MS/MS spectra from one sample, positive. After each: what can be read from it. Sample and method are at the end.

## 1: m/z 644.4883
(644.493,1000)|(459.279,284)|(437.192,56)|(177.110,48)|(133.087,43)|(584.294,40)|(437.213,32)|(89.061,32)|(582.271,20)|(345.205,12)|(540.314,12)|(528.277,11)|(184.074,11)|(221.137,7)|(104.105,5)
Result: Low-mass fragments fit 133.087 C6H13O3+, 89.061 C4H9O2+. Often a marker: 133.087 (polyethylene glycol unit); isomers are possible. No formula scored well. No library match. Retention time: 83 s.

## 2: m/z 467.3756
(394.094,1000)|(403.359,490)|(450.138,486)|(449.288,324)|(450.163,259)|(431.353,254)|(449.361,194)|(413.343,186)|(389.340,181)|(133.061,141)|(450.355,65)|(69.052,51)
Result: Mass differences fit 2 H2O to 431.353, 3 H2O to 413.343, CH2O2 + H2O to 403.359. No formula scored well. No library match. Retention time: 52 s.

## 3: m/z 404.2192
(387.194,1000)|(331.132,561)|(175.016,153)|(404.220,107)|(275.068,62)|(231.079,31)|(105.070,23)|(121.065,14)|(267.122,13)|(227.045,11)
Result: Reads as metal adduct ion. Estimated probability 0.57. Retention time: 47 s.

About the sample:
Method: positive ion mode
Run type: pooled QC
Title: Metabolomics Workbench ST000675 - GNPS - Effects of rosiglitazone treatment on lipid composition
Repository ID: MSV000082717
